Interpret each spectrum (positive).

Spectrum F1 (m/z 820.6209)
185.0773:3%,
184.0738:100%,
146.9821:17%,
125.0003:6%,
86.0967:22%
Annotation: Likely the lipid PC O-40:6 (C48H86NO7P, [M+H]+). Confidence 0.75. Retention time: 8.4 min.
Peaks: 86.0967 C5H12N+; 125.0003 C2H6O4P+; 184.0738 C5H15NO4P+

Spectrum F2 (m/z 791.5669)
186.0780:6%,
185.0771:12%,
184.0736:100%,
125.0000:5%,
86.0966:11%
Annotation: A weak lead: PC 34:2;O2, C42H80NO10P, [M+H]+. The selected precursor is its M+1 isotope peak. Confidence 0.54. Retention time: 8.2 min.

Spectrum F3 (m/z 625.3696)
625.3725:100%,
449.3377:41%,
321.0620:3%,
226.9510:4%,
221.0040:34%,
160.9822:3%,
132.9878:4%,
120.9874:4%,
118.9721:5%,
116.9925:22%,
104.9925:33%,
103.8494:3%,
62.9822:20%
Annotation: Precursor loses C6H8O6 to 449.3377. Candidate ion formulas, none certain: C34H58O6PS+, score 0.84. If right, neutral C34H57O6PS, [M+H]+. Retention time: 9.0 min.

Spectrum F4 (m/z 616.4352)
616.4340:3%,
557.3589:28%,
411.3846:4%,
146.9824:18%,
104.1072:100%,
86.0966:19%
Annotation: Ion formula probably C31H64NNaO7P+. Class: Glycerophospholipids. Confidence 0.64. Retention time: 8.8 min.
Peaks: 86.0966 C5H12N+; 104.1072 C5H14NO+; 146.9824 C2H5NaO4P+; 557.3589 C28H55NaO7P+; 616.4340 precursor

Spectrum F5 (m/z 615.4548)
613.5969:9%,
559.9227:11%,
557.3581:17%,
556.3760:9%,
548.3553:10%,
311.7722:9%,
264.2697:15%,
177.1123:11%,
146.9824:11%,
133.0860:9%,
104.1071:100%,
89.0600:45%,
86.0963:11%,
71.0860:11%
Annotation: Fragments with one fitting formula: 104.1071 C5H14NO+, 89.0600 C4H9O2+, 86.0963 C5H12N+, 71.0860 C5H11+. Possible markers: 104.1071 (choline), 89.0600 (polyethylene glycol unit). Retention time: 8.9 min.

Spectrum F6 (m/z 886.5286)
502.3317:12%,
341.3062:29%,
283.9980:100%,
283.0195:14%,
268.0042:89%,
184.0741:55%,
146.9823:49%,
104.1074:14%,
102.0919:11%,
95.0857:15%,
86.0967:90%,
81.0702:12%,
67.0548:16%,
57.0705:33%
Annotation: Fragments with one fitting formula: 104.1074 C5H14NO+, 102.0919 C5H12NO+, 95.0857 C7H11+, 86.0967 C5H12N+, 81.0702 C6H9+, 67.0548 C5H7+, 57.0705 C4H9+. Retention time: 9.1 min.

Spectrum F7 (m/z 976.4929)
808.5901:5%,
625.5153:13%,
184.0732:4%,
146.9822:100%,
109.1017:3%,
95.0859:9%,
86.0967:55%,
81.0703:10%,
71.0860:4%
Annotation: Fragments with one fitting formula: 95.0859 C7H11+, 86.0967 C5H12N+, 81.0703 C6H9+. Retention time: 8.9 min.

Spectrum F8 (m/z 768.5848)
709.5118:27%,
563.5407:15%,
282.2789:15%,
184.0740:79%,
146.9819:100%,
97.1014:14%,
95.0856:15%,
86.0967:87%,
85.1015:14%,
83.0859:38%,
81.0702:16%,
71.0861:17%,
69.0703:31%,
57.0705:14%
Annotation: Ion formula probably C42H84NNaO7P+. Class: Glycerophospholipids. This scan alone may not settle the call. Confidence 0.75. Retention time: 8.7 min.
Peaks: 57.0705 C4H9+; 69.0703 C5H9+; 71.0861 C5H11+; 81.0702 C6H9+; 83.0859 C6H11+; 85.1015 C6H13+; 86.0967 C5H12N+; 95.0856 C7H11+; 97.1014 C7H13+; 146.9819 C2H5NaO4P+; 282.2789 C18H36NO+

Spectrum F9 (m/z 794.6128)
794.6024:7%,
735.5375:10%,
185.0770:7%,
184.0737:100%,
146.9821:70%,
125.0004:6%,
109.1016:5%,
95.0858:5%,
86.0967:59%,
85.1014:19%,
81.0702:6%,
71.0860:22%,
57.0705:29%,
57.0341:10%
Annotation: Fragments with one fitting formula: 95.0858 C7H11+, 86.0967 C5H12N+, 85.1014 C6H13+, 81.0702 C6H9+, 71.0860 C5H11+, 57.0705 C4H9+, 57.0341 C3H5O+. Retention time: 8.3 min.

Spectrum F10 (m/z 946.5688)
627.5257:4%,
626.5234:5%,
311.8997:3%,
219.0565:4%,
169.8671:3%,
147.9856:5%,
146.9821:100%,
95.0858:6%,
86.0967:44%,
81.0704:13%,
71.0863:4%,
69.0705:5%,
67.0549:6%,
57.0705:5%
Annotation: Fragments with one fitting formula: 95.0858 C7H11+, 86.0967 C5H12N+, 81.0704 C6H9+, 69.0705 C5H9+, 67.0549 C5H7+. Possible markers: 86.0967 (leucine or isoleucine immonium). Retention time: 9.2 min.
